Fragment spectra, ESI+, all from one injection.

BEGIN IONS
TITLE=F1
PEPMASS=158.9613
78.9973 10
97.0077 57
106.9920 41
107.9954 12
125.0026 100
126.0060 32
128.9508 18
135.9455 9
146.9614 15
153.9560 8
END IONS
Likely iron adduct ion: FeC3H5NO3+. A better scan would help confirm this. Elutes at 32 s.

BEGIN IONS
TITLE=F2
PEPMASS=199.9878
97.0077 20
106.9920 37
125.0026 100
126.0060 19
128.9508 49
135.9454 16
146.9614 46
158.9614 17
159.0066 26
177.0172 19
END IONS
Likely iron adduct ion: FeC5H8N2O3+. Elutes at 32 s.

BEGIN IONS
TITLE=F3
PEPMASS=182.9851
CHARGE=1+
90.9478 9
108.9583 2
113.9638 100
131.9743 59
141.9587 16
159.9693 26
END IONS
Reads as inorganic or metal-containing ion. Elutes at 33 s.

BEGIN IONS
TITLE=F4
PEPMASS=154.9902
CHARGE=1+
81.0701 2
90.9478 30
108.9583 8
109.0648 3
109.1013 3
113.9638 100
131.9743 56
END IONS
Likely iron adduct ion: FeC4H7N2O+. Elutes at 33 s.

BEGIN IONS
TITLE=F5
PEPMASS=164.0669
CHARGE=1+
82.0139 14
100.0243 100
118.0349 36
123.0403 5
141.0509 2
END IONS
Likely magnesium adduct ion: MgC6H10N3O+. Elutes at 34 s.

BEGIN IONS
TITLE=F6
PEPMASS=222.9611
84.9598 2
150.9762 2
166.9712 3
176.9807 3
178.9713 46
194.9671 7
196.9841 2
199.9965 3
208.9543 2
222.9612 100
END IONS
Reads as inorganic or metal-containing ion. Elutes at 34 s.

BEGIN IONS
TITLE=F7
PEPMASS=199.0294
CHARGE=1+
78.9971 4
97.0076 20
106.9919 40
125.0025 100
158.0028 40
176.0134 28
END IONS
Likely calcium adduct ion: CaC8H7N4+. A better scan would help confirm this. Elutes at 35 s.

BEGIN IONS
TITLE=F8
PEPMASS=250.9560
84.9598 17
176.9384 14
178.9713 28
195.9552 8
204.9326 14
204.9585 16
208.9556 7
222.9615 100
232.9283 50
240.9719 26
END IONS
Reads as inorganic or metal-containing ion. Elutes at 35 s.

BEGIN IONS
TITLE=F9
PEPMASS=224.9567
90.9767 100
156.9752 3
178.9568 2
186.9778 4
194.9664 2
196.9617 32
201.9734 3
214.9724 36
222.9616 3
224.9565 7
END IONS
Reads as inorganic or metal-containing ion. Elutes at 35 s.

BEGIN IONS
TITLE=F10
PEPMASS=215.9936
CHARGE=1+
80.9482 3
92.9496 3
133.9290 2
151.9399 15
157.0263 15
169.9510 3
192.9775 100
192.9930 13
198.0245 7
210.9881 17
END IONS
Reads as inorganic or metal-containing ion. A better scan would help confirm this. Elutes at 37 s.

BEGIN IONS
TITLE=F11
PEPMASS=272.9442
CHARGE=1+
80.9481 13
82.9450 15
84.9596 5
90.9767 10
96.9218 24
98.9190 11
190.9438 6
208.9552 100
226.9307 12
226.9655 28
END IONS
Reads as inorganic or metal-containing ion. Elutes at 37 s.

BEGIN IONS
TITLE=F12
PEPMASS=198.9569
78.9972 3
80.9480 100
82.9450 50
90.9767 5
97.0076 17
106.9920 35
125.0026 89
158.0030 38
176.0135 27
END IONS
Reads as inorganic or metal-containing ion. A better scan would help confirm this. Elutes at 37 s.

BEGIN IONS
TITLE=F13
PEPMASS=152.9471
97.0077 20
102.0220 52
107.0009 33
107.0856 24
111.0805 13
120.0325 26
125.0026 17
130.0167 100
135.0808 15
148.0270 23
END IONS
No formula scored well. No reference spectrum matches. Elutes at 38 s.

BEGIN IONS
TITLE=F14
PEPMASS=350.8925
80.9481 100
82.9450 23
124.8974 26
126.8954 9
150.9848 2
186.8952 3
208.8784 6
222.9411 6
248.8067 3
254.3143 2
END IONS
Reads as inorganic or metal-containing ion. Elutes at 38 s.

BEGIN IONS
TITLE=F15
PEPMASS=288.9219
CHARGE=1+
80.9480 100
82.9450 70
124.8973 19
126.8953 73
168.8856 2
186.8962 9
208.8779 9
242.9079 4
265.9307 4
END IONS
Reads as inorganic or metal-containing ion. Elutes at 38 s.

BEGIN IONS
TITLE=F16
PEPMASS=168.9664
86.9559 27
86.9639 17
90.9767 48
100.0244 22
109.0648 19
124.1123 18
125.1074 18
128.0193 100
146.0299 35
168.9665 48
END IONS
No formula scored well. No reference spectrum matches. Elutes at 38 s.

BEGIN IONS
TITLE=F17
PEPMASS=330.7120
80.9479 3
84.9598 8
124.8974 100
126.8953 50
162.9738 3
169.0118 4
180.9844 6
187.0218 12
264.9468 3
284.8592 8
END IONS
Reads as inorganic or metal-containing ion. Elutes at 40 s.

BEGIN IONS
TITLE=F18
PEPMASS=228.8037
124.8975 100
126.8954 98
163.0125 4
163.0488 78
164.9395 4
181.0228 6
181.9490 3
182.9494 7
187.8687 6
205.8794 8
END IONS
Reads as inorganic or metal-containing ion. Elutes at 41 s.

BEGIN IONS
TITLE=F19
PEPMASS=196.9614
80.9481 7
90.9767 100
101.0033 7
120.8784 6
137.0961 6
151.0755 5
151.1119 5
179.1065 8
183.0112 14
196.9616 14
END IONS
Reads as inorganic or metal-containing ion. A better scan would help confirm this. Elutes at 43 s.

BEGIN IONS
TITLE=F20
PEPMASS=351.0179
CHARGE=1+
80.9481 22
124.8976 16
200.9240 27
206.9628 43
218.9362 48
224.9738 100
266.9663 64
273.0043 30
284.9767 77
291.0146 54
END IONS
Reads as inorganic or metal-containing ion. Elutes at 43 s.

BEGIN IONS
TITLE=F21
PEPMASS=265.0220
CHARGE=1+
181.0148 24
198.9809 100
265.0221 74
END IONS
Reads as inorganic or metal-containing ion. Elutes at 45 s.

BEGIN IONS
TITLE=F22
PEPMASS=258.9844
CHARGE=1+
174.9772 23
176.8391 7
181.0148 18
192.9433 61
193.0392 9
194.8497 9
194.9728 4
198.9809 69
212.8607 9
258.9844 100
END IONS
Reads as inorganic or metal-containing ion. Elutes at 45 s.

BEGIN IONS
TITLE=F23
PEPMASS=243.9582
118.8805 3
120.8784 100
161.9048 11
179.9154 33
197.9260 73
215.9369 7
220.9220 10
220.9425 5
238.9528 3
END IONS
Reads as inorganic or metal-containing ion. Elutes at 45 s.

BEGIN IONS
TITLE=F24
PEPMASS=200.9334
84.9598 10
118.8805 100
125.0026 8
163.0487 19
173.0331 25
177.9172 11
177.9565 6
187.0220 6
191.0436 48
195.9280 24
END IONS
Reads as inorganic or metal-containing ion. A better scan would help confirm this. Elutes at 46 s.

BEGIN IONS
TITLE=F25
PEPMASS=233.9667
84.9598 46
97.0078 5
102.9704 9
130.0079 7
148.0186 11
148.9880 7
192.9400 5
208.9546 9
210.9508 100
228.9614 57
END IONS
Reads as inorganic or metal-containing ion. Elutes at 46 s.

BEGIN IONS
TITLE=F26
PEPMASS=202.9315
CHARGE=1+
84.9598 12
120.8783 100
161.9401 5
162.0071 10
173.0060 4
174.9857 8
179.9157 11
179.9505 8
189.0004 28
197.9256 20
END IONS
Reads as inorganic or metal-containing ion. A better scan would help confirm this. Elutes at 48 s.

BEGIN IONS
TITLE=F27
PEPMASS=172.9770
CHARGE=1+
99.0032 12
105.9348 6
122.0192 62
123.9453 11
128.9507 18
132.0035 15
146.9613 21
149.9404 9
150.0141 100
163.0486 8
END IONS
Reads as inorganic or metal-containing ion. Elutes at 49 s.

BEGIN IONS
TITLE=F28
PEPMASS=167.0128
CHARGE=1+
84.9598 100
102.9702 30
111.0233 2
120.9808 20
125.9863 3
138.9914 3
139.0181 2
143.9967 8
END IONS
Reads as inorganic or metal-containing ion. Elutes at 50 s.

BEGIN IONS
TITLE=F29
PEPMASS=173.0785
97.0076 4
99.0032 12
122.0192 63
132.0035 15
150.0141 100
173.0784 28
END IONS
Ion formula probably C6H14NaO4+. A better scan would help confirm this. Much of the strong signal is not assigned to this ion. Elutes at 59 s.

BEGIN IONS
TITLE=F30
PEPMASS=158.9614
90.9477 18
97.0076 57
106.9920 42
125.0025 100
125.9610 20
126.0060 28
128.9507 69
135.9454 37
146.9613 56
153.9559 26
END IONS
Likely iron adduct ion: FeC3H5NO3+. Elutes at 61 s.

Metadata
Source given for the study: environmental samples
Mass spectrometer: Q Exactive
Preparation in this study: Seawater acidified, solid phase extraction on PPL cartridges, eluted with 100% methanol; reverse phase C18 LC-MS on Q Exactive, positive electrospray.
Sample: extract: solid phase extraction (PPL), methanol; method: C18 reverse phase, Q Exactive, positive ESI; material: dissolved organic matter from seawater (PPL extract)
Dataset: Lab ETNP 2017 and 2018
